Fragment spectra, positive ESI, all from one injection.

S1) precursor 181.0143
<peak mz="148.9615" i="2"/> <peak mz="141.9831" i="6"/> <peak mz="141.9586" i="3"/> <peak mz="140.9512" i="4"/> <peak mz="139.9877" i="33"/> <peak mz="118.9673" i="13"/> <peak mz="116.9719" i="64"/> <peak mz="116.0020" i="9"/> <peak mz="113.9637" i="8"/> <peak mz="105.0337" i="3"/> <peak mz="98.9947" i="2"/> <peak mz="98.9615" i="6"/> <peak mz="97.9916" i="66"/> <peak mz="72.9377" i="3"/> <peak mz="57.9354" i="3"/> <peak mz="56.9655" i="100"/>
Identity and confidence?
Likely inorganic or metal-containing ion. tR 26.3 min.

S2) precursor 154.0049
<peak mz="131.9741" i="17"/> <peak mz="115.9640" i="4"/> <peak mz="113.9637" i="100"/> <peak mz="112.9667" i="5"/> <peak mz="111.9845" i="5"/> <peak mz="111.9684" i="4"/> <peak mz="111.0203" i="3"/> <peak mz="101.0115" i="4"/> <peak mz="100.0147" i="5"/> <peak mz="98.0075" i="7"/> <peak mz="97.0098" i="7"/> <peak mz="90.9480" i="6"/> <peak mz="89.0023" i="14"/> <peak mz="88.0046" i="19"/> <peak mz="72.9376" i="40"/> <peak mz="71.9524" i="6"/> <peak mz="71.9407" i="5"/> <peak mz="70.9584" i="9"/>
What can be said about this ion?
Likely inorganic or metal-containing ion. tR 26.3 min.

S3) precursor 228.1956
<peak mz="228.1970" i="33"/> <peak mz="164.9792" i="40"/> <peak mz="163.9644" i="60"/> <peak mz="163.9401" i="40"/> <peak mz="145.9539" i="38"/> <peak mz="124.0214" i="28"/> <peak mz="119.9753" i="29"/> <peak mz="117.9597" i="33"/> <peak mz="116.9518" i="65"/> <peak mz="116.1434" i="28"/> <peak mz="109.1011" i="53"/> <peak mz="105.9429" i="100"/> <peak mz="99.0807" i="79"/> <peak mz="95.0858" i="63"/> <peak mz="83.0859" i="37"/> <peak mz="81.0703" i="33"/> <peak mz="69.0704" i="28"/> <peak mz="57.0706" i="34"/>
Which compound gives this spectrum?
Tentative composition C13H26NO2+. tR 26.3 min.

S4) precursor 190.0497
<peak mz="167.9632" i="5"/> <peak mz="166.9876" i="3"/> <peak mz="150.0266" i="8"/> <peak mz="149.9525" i="13"/> <peak mz="149.0231" i="100"/>[C8H5O3+] <peak mz="148.9775" i="2"/> <peak mz="128.0192" i="8"/> <peak mz="110.0089" i="3"/> <peak mz="105.9632" i="43"/>
Best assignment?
Tentative composition C10H8NO3+. tR 26.3 min.

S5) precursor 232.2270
<peak mz="232.2269" i="46"/>[C13H30NO2+ (precursor)] <peak mz="230.2106" i="14"/> <peak mz="210.9498" i="18"/> <peak mz="208.9538" i="38"/> <peak mz="186.1848" i="100"/>[C11H24NO+] <peak mz="174.1275" i="31"/> <peak mz="172.1693" i="50"/>[C10H22NO+] <peak mz="167.9626" i="17"/> <peak mz="151.9490" i="14"/> <peak mz="149.9521" i="36"/> <peak mz="128.1434" i="98"/>[C8H18N+] <peak mz="114.1277" i="16"/>[C7H16N+] <peak mz="107.9598" i="20"/> <peak mz="105.9633" i="34"/> <peak mz="100.1123" i="67"/>[C6H14N+] <peak mz="99.0807" i="19"/>[C6H11O+] <peak mz="86.0966" i="20"/>[C5H12N+] <peak mz="58.0656" i="19"/>[C3H8N+]
Identity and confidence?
Tentative composition C13H30NO2+. tR 26.3 min.

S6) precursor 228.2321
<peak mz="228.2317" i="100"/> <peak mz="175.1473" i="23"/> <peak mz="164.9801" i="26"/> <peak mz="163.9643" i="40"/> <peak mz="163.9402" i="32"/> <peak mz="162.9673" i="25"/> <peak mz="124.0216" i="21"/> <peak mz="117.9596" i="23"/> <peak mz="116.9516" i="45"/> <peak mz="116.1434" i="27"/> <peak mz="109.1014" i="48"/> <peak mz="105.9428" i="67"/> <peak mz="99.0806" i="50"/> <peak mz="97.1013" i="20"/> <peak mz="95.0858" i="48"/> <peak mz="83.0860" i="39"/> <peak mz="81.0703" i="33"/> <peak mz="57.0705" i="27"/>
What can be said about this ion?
Tentative composition C14H30NO+. The call may need more than this one scan. tR 26.3 min.

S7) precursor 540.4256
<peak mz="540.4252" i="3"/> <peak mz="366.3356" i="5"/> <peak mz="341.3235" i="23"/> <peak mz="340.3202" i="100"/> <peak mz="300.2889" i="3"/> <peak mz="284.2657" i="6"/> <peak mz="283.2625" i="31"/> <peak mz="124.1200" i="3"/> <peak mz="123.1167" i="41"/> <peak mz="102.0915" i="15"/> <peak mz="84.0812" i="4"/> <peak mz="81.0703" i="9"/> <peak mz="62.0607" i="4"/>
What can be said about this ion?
C31H58NO6+; most likely C31H57NO6 as [M+H]+. No structure assigned. tR 26.3 min.

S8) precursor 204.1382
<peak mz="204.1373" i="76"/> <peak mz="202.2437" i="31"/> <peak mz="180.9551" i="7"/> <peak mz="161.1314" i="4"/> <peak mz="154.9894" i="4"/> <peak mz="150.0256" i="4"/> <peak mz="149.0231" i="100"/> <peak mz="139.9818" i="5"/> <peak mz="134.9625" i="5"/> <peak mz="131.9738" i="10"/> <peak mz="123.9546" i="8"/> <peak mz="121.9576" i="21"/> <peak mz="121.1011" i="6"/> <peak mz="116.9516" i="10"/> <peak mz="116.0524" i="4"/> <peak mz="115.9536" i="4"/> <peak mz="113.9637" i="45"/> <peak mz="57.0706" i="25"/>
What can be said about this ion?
Tentative composition C13H18NO+. Some main peaks are unassigned, so the spectrum may be mixed. tR 26.3 min.

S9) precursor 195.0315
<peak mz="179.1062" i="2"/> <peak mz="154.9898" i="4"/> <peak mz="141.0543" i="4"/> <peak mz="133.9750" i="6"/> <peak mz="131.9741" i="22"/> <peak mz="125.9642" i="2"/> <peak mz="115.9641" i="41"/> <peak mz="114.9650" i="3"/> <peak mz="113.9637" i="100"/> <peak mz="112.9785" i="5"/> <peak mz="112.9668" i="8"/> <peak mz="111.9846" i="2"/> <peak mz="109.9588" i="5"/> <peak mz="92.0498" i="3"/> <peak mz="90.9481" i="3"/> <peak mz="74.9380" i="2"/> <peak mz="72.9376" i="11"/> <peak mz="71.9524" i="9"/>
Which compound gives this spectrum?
Likely inorganic or metal-containing ion. tR 26.4 min.

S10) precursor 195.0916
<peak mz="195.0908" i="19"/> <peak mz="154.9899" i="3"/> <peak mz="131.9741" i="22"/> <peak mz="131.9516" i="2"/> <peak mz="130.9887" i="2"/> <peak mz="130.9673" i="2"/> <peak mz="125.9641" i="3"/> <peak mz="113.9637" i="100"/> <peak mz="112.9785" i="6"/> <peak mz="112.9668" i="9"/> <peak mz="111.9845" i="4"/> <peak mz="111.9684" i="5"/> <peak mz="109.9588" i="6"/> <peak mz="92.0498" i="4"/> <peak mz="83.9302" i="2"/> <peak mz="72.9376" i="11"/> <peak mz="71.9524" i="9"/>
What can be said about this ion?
Likely inorganic or metal-containing ion. tR 26.4 min.

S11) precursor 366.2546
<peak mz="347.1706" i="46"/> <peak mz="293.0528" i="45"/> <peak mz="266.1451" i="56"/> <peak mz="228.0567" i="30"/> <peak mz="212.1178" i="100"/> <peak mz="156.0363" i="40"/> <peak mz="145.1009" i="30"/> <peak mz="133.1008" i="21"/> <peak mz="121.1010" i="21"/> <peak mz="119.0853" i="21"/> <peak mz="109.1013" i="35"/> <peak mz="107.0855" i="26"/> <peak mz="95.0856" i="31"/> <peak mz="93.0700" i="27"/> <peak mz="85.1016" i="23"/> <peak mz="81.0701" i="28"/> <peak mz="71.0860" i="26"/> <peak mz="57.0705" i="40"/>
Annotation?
Low-mass fragments fit 145.1009 C11H13+, 121.1010 C9H13+, 119.0853 C9H11+, 109.1013 C8H13+, 107.0855 C8H11+, 95.0856 C7H11+, 93.0700 C7H9+, 85.1016 C6H13+, 81.0701 C6H9+, 71.0860 C5H11+. tR 26.4 min.

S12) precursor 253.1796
<peak mz="212.1177" i="53"/> <peak mz="198.1201" i="12"/> <peak mz="197.1169" i="100"/>[C11H17O3+] <peak mz="195.0913" i="16"/> <peak mz="179.1063" i="14"/>[C11H15O2+] <peak mz="157.0644" i="5"/> <peak mz="142.0579" i="5"/> <peak mz="141.0545" i="56"/>[C7H9O3+] <peak mz="136.0756" i="9"/> <peak mz="123.1167" i="7"/>[C9H15+] <peak mz="119.0604" i="10"/> <peak mz="118.0652" i="24"/> <peak mz="109.1012" i="6"/>[C8H13+] <peak mz="98.9845" i="46"/> <peak mz="95.0857" i="7"/>[C7H11+] <peak mz="94.0654" i="12"/> <peak mz="81.0702" i="8"/>[C6H9+] <peak mz="57.0706" i="43"/>[C4H9+]
Best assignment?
C15H25O3+; most likely C15H24O3 as [M+H]+. No structure assigned. tR 26.4 min.

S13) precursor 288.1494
<peak mz="288.1488" i="100"/>[C19H18N3+ (precursor)] <peak mz="286.3093" i="6"/> <peak mz="241.0016" i="3"/> <peak mz="237.9073" i="5"/> <peak mz="223.9183" i="2"/> <peak mz="219.1736" i="2"/> <peak mz="196.0950" i="10"/> <peak mz="195.0914" i="67"/>[C13H11N2+] <peak mz="151.0389" i="2"/> <peak mz="135.0435" i="3"/> <peak mz="121.9891" i="3"/> <peak mz="119.9936" i="23"/> <peak mz="94.0655" i="8"/>[C6H8N+] <peak mz="88.0220" i="3"/> <peak mz="84.9603" i="3"/> <peak mz="81.0700" i="2"/> <peak mz="71.0860" i="2"/> <peak mz="56.9653" i="3"/>
Best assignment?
[M+H]+ of C19H17N3; a weak lead is Triphenylguanidine, c1ccc(N=C(Nc2ccccc2)Nc2ccccc2)cc1 or something close to it. tR 26.5 min.
Structure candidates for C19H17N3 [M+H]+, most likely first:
Triphenylguanidine, c1ccc(N=C(Nc2ccccc2)Nc2ccccc2)cc1, p=12%
C.I. Basic Red 9, N=C1C=CC(=C(c2ccc(N)cc2)c2ccc(N)cc2)C=C1, p=6%
other, p=82%

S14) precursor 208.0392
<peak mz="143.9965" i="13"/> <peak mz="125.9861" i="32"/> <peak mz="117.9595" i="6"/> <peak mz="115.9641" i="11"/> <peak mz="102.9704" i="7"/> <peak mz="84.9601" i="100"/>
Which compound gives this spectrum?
Reads as calcium adduct ion (CaC7H10N3O2+). tR 26.5 min.

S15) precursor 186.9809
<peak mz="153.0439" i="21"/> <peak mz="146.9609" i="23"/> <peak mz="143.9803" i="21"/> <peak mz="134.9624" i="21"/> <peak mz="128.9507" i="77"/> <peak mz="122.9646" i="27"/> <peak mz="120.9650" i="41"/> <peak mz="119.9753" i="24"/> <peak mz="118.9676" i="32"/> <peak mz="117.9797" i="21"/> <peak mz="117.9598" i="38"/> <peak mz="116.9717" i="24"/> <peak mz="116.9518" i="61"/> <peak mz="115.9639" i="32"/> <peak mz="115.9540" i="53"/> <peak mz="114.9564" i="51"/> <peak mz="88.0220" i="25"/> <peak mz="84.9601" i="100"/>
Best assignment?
Likely inorganic or metal-containing ion. tR 26.5 min.

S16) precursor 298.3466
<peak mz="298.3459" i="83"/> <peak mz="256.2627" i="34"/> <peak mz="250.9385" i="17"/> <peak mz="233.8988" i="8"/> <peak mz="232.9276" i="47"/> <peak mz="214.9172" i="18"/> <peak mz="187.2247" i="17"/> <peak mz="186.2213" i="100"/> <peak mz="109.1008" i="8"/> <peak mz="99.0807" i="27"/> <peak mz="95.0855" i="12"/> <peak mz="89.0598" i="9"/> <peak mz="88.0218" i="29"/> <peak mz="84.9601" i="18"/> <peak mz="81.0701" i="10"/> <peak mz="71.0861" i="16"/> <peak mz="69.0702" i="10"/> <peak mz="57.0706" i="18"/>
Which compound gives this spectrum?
The ion is C20H44N+. This scan alone may not settle the call. tR 26.5 min.

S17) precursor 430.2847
<peak mz="430.2840" i="5"/>[C28H36N3O+ (precursor)] <peak mz="220.1772" i="16"/> <peak mz="219.1738" i="100"/>[C15H23O+] <peak mz="213.1210" i="10"/> <peak mz="212.1177" i="68"/>[C13H14N3+]
Best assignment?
Tentative composition C28H36N3O+. tR 26.6 min.
Structure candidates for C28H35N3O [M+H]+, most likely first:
CC(C)(C)c1cc(CNC(=Nc2ccccc2)Nc2ccccc2)cc(C(C)(C)C)c1O (in silico), p=13%
other, p=87%

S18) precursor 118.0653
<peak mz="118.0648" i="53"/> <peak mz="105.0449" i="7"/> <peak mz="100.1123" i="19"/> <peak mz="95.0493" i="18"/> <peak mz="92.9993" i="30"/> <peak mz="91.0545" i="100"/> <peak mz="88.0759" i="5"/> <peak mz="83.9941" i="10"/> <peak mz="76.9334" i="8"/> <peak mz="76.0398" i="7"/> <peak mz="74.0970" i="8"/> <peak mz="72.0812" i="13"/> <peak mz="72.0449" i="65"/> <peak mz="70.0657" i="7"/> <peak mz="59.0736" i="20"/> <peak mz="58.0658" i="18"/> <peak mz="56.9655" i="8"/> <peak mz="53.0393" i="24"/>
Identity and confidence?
The ion is C8H8N+. tR 26.6 min.

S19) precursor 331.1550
<peak mz="238.0968" i="18"/> <peak mz="237.9084" i="8"/> <peak mz="213.1216" i="12"/> <peak mz="212.1177" i="100"/>[C13H14N3+] <peak mz="195.0913" i="21"/>[C13H11N2+] <peak mz="137.0706" i="11"/>[C7H9N2O+] <peak mz="119.0605" i="34"/>[C7H7N2+] <peak mz="98.9844" i="92"/> <peak mz="95.0857" i="13"/>[C7H11+] <peak mz="94.0653" i="24"/>[C6H8N+] <peak mz="85.1015" i="9"/> <peak mz="84.9601" i="15"/> <peak mz="83.0858" i="7"/>[C6H11+] <peak mz="81.0702" i="7"/>[C6H9+] <peak mz="74.0606" i="11"/>[C3H8NO+] <peak mz="71.0860" i="14"/>[C5H11+] <peak mz="60.0450" i="10"/>[C2H6NO+] <peak mz="57.0705" i="20"/>[C4H9+]
What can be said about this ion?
Tentative composition C20H19N4O+. Class: Benzene and substituted derivatives. tR 26.6 min.
Structure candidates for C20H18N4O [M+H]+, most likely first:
1-(N,N'-diphenylcarbamimidoyl)-3-phenylurea, O=C(NC(=Nc1ccccc1)Nc1ccccc1)Nc1ccccc1, p=33%
other, p=67%

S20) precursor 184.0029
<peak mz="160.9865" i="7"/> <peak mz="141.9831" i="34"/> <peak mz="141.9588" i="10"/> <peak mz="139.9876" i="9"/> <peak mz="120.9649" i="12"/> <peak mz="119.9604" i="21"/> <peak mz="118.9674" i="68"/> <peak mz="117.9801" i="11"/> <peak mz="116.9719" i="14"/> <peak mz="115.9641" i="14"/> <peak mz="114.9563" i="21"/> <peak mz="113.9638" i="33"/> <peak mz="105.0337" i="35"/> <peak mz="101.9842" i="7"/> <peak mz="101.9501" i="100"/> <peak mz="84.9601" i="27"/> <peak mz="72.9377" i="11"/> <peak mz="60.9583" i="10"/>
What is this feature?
Likely inorganic or metal-containing ion. tR 26.6 min.

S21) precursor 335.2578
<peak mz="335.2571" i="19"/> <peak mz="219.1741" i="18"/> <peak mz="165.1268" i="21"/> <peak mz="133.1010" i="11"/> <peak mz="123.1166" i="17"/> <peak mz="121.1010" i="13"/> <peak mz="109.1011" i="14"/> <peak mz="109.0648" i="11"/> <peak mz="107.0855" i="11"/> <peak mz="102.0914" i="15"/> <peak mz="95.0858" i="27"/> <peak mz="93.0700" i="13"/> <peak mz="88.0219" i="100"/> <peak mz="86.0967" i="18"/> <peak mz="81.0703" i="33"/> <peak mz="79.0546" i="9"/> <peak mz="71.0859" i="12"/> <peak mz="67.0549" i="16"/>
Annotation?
Low-mass fragments fit 133.1010 C10H13+, 123.1166 C9H15+, 121.1010 C9H13+, 109.1011 C8H13+, 109.0648 C7H9O+, 107.0855 C8H11+, 102.0914 C5H12NO+, 95.0858 C7H11+, 93.0700 C7H9+, 86.0967 C5H12N+, 81.0703 C6H9+, 79.0546 C6H7+, 71.0859 C5H11+. tR 26.6 min.

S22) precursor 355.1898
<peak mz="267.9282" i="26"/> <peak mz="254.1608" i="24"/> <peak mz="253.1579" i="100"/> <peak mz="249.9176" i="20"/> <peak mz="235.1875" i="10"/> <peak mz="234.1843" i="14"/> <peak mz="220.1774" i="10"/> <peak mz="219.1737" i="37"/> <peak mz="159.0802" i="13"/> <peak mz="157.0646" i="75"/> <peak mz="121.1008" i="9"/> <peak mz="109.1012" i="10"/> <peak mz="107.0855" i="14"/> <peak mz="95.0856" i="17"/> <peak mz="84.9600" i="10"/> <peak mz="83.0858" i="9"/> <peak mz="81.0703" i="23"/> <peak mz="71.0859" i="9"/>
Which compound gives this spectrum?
C22H27O4+; most likely C22H26O4 as [M+H]+. No structure assigned. tR 26.7 min.

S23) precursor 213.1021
<peak mz="213.1018" i="10"/>[C13H13N2O+ (precursor)] <peak mz="196.0948" i="6"/> <peak mz="195.0913" i="29"/>[C13H11N2+] <peak mz="172.9766" i="2"/> <peak mz="149.9603" i="3"/> <peak mz="141.0004" i="4"/> <peak mz="131.9297" i="3"/> <peak mz="130.9581" i="4"/> <peak mz="128.9507" i="17"/> <peak mz="128.1432" i="2"/> <peak mz="120.0637" i="8"/> <peak mz="119.0604" i="79"/>[C7H7N2+] <peak mz="99.0807" i="4"/> <peak mz="95.0688" i="8"/> <peak mz="94.0654" i="100"/>[C6H8N+ from *Nc1ccccc1] <peak mz="88.9529" i="2"/>
Which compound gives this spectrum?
Likely 1,3-Diphenylurea, O=C(Nc1ccccc1)Nc1ccccc1 (C13H12N2O, [M+H]+). tR 26.7 min.
Structure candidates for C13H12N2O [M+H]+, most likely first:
1,3-Diphenylurea, O=C(Nc1ccccc1)Nc1ccccc1, p=73%
other, p=27%

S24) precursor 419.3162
<peak mz="297.0604" i="8"/> <peak mz="212.1173" i="12"/> <peak mz="155.0096" i="10"/> <peak mz="150.0264" i="9"/> <peak mz="149.0232" i="74"/>[C8H5O3+] <peak mz="121.1012" i="7"/>[C9H13+] <peak mz="107.0857" i="11"/>[C8H11+] <peak mz="106.0651" i="10"/> <peak mz="99.0442" i="7"/>[C5H7O2+] <peak mz="95.0856" i="8"/>[C7H11+] <peak mz="93.0700" i="8"/>[C7H9+] <peak mz="89.0602" i="8"/> <peak mz="85.1016" i="46"/>[C6H13+] <peak mz="83.0859" i="8"/>[C6H11+] <peak mz="81.0701" i="12"/>[C6H9+] <peak mz="71.0861" i="100"/>[C5H11+] <peak mz="69.0704" i="8"/>[C5H9+] <peak mz="57.0706" i="50"/>[C4H9+]
Which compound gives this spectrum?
C26H43O4+; most likely C26H42O4 as [M+H]+. No structure assigned. Class: Benzene and substituted derivatives. tR 26.7 min.
Structure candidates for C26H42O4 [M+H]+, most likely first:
Diisononyl phthalate, CC(C)CCCCCCOC(=O)c1ccccc1C(=O)OCCCCCCC(C)C, p=30%
Bis(3,5,5-trimethylhexyl) phthalate, CC(CCOC(=O)c1ccccc1C(=O)OCCC(C)CC(C)(C)C)CC(C)(C)C, p=5%
bis(2,4-dimethylheptyl) benzene-1,2-dicarboxylate, CCCC(C)CC(C)COC(=O)c1ccccc1C(=O)OCC(C)CC(C)CCC, p=3%
other, p=62%

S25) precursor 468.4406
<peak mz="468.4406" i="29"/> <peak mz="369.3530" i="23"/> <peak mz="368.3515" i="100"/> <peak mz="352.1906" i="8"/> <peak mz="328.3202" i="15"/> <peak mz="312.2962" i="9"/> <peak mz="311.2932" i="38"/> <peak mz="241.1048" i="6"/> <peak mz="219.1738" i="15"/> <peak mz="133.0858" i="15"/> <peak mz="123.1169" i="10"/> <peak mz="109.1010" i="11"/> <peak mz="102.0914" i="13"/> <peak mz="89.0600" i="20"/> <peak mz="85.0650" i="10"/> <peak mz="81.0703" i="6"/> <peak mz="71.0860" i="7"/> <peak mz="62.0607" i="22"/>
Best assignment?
C29H58NO3+; most likely C29H57NO3 as [M+H]+. No structure assigned. tR 26.7 min.

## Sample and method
Species: Nelumbo nucifera
Acquired on: Q Exactive
Study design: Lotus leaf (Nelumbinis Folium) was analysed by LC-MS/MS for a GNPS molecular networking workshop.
Sample metadata: material: leaf; method: Q Exactive
Study: Workshop molecular network
